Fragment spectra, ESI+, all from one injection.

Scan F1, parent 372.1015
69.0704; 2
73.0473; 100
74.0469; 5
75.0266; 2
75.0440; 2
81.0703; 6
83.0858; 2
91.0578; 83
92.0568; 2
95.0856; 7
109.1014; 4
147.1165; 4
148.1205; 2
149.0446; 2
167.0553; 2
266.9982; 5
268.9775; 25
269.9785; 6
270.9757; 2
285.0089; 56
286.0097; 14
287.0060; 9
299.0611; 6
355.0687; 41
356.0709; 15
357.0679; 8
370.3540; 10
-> Reads as siloxane background ion. Observed at 0.1 min.

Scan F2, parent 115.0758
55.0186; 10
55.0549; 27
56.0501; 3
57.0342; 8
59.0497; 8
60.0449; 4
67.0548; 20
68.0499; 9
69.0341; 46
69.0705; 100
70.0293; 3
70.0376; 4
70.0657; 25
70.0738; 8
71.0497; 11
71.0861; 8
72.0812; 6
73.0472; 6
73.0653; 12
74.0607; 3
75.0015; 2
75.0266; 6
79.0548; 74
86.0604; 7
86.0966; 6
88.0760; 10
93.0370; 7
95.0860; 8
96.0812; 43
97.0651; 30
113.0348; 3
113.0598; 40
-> Precursor loses H2O to 97.0651, 2 H2O to 79.0548, CH2O2 to 69.0705, C2H6O to 69.0341. Low-mass fragments fit 97.0651 C6H9O+, 86.0604 C4H8NO+, 73.0653 C4H9O+, 71.0861 C5H11+, 71.0497 C4H7O+, 70.0657 C4H8N+, 69.0705 C5H9+, 69.0341 C4H5O+, 68.0499 C4H6N+, 67.0548 C5H7+, 59.0497 C3H7O+, 57.0342 C3H5O+, 55.0549 C4H7+, 55.0186 C3H3O+. Commonly read as 70.0657 (proline immonium), though other structures fit. No formula scored well. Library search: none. Observed at 0.1 min.

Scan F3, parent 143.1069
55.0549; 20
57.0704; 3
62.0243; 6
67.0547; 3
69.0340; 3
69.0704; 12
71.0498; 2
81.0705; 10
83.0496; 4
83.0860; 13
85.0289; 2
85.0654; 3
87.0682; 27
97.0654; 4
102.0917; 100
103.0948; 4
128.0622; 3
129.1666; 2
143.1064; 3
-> Likely formula C8H14O2 ([M+H]+, ion C8H15O2+). Some main peaks are unassigned, so the spectrum may be mixed. Observed at 0.1 min.

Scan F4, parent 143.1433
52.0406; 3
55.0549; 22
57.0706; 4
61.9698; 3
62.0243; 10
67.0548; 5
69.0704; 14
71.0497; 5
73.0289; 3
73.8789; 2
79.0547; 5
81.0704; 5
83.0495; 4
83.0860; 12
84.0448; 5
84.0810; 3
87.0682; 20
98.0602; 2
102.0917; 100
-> Likely formula C9H18O ([M+H]+, ion C9H19O+). Some main peaks are unassigned, so the spectrum may be mixed. Observed at 0.1 min.

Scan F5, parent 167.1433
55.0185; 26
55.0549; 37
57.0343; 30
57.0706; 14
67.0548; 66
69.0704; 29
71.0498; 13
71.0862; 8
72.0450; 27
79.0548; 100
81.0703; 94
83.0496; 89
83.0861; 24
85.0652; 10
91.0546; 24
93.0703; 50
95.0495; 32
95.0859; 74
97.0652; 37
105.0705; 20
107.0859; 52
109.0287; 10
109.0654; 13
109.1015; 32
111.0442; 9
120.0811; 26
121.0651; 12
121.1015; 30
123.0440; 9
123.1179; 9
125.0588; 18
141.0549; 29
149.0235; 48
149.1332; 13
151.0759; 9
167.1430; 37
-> Precursor loses H2O to 149.1332, C2H6O to 121.1015. Low-mass fragments fit 149.1332 C11H17+, 121.1015 C9H13+, 109.1015 C8H13+, 109.0654 C7H9O+, 107.0859 C8H11+, 97.0652 C6H9O+, 95.0859 C7H11+, 95.0495 C6H7O+, 93.0703 C7H9+, 85.0652 C5H9O+, 83.0861 C6H11+, 83.0496 C5H7O+, 81.0703 C6H9+, 79.0548 C6H7+, 71.0862 C5H11+, 71.0498 C4H7O+, 69.0704 C5H9+, 67.0548 C5H7+, 57.0706 C4H9+, 57.0343 C3H5O+, 55.0549 C4H7+, 55.0185 C3H3O+. No formula scored well. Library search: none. Observed at 0.1 min.

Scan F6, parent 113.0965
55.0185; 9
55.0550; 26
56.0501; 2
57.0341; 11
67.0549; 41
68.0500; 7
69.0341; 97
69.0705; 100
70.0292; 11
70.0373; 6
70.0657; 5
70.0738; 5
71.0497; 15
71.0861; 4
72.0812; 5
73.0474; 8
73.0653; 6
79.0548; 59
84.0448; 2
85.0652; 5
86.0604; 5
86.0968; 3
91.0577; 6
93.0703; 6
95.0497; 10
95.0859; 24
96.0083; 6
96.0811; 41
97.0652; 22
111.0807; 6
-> Likely formula C7H12O ([M+H]+, ion C7H13O+). Observed at 0.2 min.
Assigned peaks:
  97.0652 = C6H9O+ loss of CH4
  95.0859 = C7H11+ loss of H2O
  85.0652 = C5H9O+ loss of C2H4
  79.0548 = C6H7+ loss of CH6O
  73.0653 = C4H9O+ loss of C3H4
  71.0861 = C5H11+ loss of C2H2O
  71.0497 = C4H7O+ loss of C3H6
  69.0705 = C5H9+ loss of C2H4O
  69.0341 = C4H5O+ loss of C3H8
  67.0549 = C5H7+ loss of C2H6O
  57.0341 = C3H5O+ loss of C4H8
  55.0550 = C4H7+ loss of C3H6O
  55.0185 = C3H3O+ loss of C4H10

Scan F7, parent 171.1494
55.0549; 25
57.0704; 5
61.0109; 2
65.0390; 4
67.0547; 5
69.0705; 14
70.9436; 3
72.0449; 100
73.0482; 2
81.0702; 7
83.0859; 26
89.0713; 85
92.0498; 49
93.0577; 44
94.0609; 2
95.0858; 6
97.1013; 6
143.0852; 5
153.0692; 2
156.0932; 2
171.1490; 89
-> Likely formula C9H18N2O ([M+H]+, ion C9H19N2O+). Observed at 0.2 min.
Assigned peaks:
  171.1490 = C9H19N2O+ (precursor)
  97.1013 = C7H13+ loss of C2H6N2O
  95.0858 = C7H11+ loss of C2H8N2O
  93.0577 = C6H7N+•
  92.0498 = C6H6N+ loss of C3H13NO
  89.0713 = C3H9N2O+ loss of C6H10
  83.0859 = C6H11+ loss of C3H8N2O
  81.0702 = C6H9+ loss of C3H10N2O
  72.0449 = C3H6NO+ loss of C6H13N
  69.0705 = C5H9+
  67.0547 = C5H7+
  65.0390 = C5H5+
  57.0704 = C4H9+
  55.0549 = C4H7+
Possible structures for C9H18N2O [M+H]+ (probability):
  22% 3-Cyclohexyl-1,1-dimethylurea, CN(C)C(=O)NC1CCCCC1
  78% other

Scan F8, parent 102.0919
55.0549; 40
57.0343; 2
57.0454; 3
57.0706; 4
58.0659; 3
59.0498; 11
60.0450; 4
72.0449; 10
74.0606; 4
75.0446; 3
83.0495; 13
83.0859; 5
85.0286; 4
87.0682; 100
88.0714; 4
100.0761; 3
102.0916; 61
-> Best ion formula, uncertain: C5H12NO+. May be an in-source fragment. Observed at 0.2 min.
Assigned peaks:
  102.0916 = C5H12NO+ (precursor)
  72.0449 = C3H6NO+ loss of C2H6
  60.0450 = C2H6NO+ loss of C3H6
  59.0498 = C3H7O+ loss of C2H5N
  57.0706 = C4H9+ loss of CH3NO
  55.0549 = C4H7+ loss of CH5NO

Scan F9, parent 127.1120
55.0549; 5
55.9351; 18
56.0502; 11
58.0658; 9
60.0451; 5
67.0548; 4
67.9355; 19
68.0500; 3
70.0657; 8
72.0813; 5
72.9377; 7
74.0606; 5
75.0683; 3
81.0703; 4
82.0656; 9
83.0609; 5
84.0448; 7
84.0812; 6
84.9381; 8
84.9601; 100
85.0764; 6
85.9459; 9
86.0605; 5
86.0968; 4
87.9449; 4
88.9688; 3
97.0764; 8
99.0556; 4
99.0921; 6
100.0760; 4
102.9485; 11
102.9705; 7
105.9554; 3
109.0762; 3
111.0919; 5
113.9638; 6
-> Best ion formula, uncertain: C8H15O+. A better scan would help confirm this. Some main peaks are unassigned, so the spectrum may be mixed. Observed at 0.2 min.

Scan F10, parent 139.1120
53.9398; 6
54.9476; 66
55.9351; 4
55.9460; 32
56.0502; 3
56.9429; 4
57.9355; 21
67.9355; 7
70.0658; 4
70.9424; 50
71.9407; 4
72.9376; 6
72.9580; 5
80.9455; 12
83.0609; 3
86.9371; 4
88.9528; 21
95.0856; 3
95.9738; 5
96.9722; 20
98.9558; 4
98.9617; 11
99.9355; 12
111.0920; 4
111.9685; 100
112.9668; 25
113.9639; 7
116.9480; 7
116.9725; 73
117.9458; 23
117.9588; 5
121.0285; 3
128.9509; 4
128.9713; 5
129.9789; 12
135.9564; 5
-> Reads as inorganic or metal-containing ion. Observed at 0.2 min.

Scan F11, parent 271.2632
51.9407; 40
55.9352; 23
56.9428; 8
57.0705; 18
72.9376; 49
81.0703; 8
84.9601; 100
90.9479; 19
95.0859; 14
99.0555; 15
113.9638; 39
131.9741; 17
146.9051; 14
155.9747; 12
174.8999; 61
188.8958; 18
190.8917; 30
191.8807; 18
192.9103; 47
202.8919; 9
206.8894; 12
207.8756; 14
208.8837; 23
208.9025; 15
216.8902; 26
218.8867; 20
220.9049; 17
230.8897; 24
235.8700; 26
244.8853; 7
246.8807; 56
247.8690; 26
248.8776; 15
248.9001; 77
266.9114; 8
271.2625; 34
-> Best ion formula, uncertain: C17H35O2+. A better scan would help confirm this. Some main peaks are unassigned, so the spectrum may be mixed. Observed at 0.2 min.

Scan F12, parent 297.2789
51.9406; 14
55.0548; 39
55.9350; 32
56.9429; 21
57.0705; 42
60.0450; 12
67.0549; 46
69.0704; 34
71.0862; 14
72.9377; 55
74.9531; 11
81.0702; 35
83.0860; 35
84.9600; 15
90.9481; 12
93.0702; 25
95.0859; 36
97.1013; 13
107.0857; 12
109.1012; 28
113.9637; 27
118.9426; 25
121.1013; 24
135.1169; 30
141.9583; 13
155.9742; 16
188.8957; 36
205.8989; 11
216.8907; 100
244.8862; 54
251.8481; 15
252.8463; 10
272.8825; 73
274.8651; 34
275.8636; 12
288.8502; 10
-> Composition C19H37O2+; not identified further. Some main peaks are unassigned, so the spectrum may be mixed. Observed at 0.2 min.

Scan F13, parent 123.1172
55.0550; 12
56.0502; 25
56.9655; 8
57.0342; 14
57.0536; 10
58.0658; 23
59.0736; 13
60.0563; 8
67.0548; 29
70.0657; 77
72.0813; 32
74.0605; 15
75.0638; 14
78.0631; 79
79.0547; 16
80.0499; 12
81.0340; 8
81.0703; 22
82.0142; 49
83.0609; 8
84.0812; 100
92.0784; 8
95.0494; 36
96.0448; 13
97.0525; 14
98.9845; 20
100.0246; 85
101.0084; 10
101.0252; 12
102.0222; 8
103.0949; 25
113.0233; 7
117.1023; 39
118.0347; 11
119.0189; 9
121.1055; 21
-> Precursor loses C3H6 to 81.0703, C4H8 to 67.0548, C5H8 to 55.0550. Low-mass fragments fit 81.0703 C6H9+, 79.0547 C6H7+, 67.0548 C5H7+, 55.0550 C4H7+. No formula scored well. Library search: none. Observed at 0.2 min.

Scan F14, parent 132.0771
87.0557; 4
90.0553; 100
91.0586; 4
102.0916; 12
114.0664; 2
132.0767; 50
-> [M+H]+ of C4H9N3O2, probably Creatine, CN(CC(=O)O)C(=N)N. Observed at 0.3 min.
Assigned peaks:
  132.0767 = C4H10N3O2+ (precursor)
  90.0553 = C3H8NO2+ loss of CH2N2
  87.0557 = C3H7N2O+ loss of CH3NO
Possible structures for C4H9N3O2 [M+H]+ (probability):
  84% Creatine, CN(CC(=O)O)C(=N)N
  16% other

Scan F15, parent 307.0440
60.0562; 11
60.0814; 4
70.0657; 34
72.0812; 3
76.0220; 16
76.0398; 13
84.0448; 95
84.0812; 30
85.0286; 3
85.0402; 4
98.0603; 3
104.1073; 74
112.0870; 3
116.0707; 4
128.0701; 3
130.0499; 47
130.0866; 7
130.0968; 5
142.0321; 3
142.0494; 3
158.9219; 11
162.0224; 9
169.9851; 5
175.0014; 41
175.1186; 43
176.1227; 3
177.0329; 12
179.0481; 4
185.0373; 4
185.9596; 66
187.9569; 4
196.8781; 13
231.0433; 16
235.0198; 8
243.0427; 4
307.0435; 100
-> Precursor loses C5H8O4 to 175.0014. Low-mass fragments fit 130.0866 C6H12NO2+, 130.0499 C5H8NO3+, 104.1073 C5H14NO+, 84.0812 C5H10N+, 84.0448 C4H6NO+, 76.0398 C2H6NO2+, 70.0657 C4H8N+. Commonly read as 104.1073 (choline), 84.0812 (lysine or pipecolate immonium), 84.0448 (glutamate or glutamine fragment), though other structures fit. No formula scored well. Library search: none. Observed at 0.3 min.

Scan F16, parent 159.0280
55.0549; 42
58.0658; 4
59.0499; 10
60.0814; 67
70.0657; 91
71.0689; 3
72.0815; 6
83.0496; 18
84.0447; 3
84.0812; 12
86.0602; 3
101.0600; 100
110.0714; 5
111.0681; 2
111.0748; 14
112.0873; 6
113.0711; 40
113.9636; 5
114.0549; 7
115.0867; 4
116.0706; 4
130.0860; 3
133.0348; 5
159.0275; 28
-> Low-mass fragments fit 83.0496 C5H7O+, 59.0499 C3H7O+, 55.0549 C4H7+. No formula scored well. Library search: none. Observed at 0.3 min.

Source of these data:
MS platform: Q Exactive Plus
Study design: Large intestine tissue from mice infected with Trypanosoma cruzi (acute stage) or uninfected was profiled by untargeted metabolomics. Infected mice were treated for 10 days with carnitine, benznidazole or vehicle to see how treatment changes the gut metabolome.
Run details: method: C8 reverse phase, positive mode ddMS2, Q Exactive Plus; run type: pooled QC
Dataset: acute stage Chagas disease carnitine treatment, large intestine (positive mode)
